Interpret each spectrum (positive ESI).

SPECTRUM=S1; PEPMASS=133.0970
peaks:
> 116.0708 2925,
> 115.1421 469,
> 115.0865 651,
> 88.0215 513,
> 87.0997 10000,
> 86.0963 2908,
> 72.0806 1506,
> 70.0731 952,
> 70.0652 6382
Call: Composition C5H13N2O2+; not identified further. The spectrum may be mixed. Retention 909 s. CE 40.

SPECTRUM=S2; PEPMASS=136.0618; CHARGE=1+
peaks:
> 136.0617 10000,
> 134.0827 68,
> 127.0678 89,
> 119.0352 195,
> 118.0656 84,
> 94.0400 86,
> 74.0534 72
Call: Composition C5H6N5+; not identified further. Possibly formed in the source. Retention 903 s. CE 40.

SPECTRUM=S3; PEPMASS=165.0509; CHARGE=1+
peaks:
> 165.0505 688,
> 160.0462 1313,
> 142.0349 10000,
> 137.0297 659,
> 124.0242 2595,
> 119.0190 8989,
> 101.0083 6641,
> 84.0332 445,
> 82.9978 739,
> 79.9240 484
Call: Probably not a sample metabolite as such: magnesium adduct ion, MgC6H9N2O2+. Retention 895 s. CE 40.

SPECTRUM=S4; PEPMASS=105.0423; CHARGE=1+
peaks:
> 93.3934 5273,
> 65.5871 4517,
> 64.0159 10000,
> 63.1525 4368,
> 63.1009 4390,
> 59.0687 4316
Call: Ion formula probably C4H6N2Na+. Much of the strong signal is not assigned to this ion. Retention 897 s. CE 40.

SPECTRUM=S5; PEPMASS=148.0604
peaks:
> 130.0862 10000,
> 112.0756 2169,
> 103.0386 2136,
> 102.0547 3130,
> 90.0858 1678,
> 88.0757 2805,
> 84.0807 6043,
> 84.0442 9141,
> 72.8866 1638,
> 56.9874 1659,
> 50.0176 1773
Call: Ion C5H10NO4+, likely [M+H]+ of C5H9NO4; structure open. The spectrum may be mixed. Retention 885 s. CE 40.

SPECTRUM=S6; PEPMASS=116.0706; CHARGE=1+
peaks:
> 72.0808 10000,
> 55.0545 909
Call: Composition C5H10NO2+; not identified further. Possibly formed in the source. Retention 881 s. CE 40.
Peak formulas, by exact mass: 55.0545 C4H7+ loss of CH3NO2 | 72.0808 C4H10N+ loss of CO2

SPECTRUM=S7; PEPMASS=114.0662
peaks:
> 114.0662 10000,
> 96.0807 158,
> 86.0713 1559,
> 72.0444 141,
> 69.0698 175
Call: Ion C4H8N3O+, likely [M+H]+ of C4H7N3O; structure open. Retention 893 s. CE 40.
Peak formulas, by exact mass: 72.0444 C3H6NO+ loss of CH2N2 | 86.0713 C3H8N3+ loss of CO | 114.0662 precursor
Ranked candidates for C4H7N3O [M+H]+: Creatinine, Cn1cc(O)nc1N 0.12 | not listed 0.88

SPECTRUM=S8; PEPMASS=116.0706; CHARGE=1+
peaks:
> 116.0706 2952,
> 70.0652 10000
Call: [M+H]+ of C5H9NO2: Proline, O=C(O)C1CCCN1. Likely class: Carboxylic acids and derivatives. This scan alone may not settle the call. Retention 901 s. CE 40.
Peak formulas, by exact mass: 70.0652 C4H8N+ pyrrolinium (proline/pyrrolidine immonium) | 116.0706 precursor
Ranked candidates for C5H9NO2 [M+H]+: Proline, O=C(O)C1CCCN1 0.90 | not listed 0.10

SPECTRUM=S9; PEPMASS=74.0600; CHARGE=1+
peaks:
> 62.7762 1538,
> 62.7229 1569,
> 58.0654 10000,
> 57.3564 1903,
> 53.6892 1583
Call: Composition C3H8NO+; not identified further. This scan alone may not settle the call. Retention 893 s. CE 40.

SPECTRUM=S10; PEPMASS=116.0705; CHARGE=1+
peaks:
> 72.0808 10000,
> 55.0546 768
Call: Composition C5H10NO2+; not identified further. Retention 905 s. CE 40.
Peak formulas, by exact mass: 55.0546 C4H7+ loss of CH3NO2 | 72.0808 C4H10N+ loss of CO2

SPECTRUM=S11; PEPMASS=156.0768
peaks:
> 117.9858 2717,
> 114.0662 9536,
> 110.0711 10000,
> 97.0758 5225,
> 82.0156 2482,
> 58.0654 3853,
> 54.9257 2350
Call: Precursor loses C2H2O to 114.0662, CH2O2 to 110.0711. By mass alone: 114.0662 C4H8N3O+, 110.0711 C5H8N3+, 97.0758 C5H9N2+, 58.0654 C3H8N+. Often a marker: 110.0711 (histidine immonium); isomers are possible. No formula scored well. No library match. The spectrum may be mixed. Retention 885 s. CE 40.

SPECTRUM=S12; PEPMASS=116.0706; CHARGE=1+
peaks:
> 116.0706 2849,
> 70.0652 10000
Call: [M+H]+ of C5H9NO2: Proline, O=C(O)C1CCCN1. Likely class: Carboxylic acids and derivatives. This scan alone may not settle the call. Retention 889 s. CE 40.
Peak formulas, by exact mass: 70.0652 C4H8N+ pyrrolinium (proline/pyrrolidine immonium) | 116.0706 precursor
Ranked candidates for C5H9NO2 [M+H]+: Proline, O=C(O)C1CCCN1 0.90 | not listed 0.10

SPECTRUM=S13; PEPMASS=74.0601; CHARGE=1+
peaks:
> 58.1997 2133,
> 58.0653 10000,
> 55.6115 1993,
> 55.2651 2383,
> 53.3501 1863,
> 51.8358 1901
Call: Composition C3H8NO+; not identified further. This scan alone may not settle the call. Much of the strong signal is not assigned to this ion. Retention 881 s. CE 40.

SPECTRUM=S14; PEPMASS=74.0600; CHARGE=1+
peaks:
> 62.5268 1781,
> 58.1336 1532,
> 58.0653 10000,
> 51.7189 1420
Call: Composition C3H8NO+; not identified further. This scan alone may not settle the call. Retention 905 s. CE 40.

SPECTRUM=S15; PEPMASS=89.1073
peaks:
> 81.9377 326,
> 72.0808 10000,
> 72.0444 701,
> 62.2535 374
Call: Ion C4H13N2+, likely [M+H]+ of C4H12N2; structure open. Likely class: Organonitrogen compounds. Retention 883 s. CE 40.
Peak formulas, by exact mass: 72.0808 C4H10N+ loss of NH3
Ranked candidates for C4H12N2 [M+H]+: Putrescine, NCCCCN 0.34 | 1,1-Dimethylethylenediamine, CN(C)CCN 0.04 | not listed 0.62

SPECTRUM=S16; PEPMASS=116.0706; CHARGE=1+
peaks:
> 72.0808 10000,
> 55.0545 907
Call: Composition C5H10NO2+; not identified further. Retention 893 s. CE 40.
Peak formulas, by exact mass: 55.0545 C4H7+ loss of CH3NO2 | 72.0808 C4H10N+ loss of CO2

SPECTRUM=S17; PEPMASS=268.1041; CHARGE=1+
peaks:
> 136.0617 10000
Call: Tentatively Adenosine, Nc1ncnc2c1ncn2C1OC(CO)C(O)C1O or a related isomer (C10H13N5O4, [M+H]+). Retention 903 s. CE 40.
Peak formulas, by exact mass: 136.0617 C5H6N5+ loss of C5H8O4
Ranked candidates for C10H13N5O4 [M+H]+: Adenosine, Nc1ncnc2c1ncn2C1OC(CO)C(O)C1O 0.27 | 2-(hydroxymethyl)-5-(2-imino-1H-purin-9-yl)oxolane-3,4-diol, N=c1nc2c(c[nH]1)ncn2C1OC(CO)C(O)C1O 0.06 | 2-(6-aminopurin-9-yl)oxane-3,4,5-triol, Nc1ncnc2c1ncn2C1OCC(O)C(O)C1O 0.05 | not listed 0.62

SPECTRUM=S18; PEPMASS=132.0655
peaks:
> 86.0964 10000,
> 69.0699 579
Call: Composition C5H10NO3+; not identified further. This scan alone may not settle the call. Much of the strong signal is not assigned to this ion. The spectrum may be mixed. Retention 907 s. CE 40.

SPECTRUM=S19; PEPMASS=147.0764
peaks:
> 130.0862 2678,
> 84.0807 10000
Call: Composition C5H11N2O3+; not identified further. The spectrum may be mixed. Retention 907 s. CE 40.

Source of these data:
Organism or sample type: Homo sapiens
MS platform: Thermo Q Exactive Plus Orbitrap
Material: tumor-infiltrating myeloid cells
Clinical group: glioblastoma
Run details: treatment: Tumor; chromatography: HILIC; Water''s Xbridge amide (100 x 3mm, 3.5 um)
Dataset: Title: Myeloid cell-derived creatine in the hypoxic niche promotes glioblastoma growth
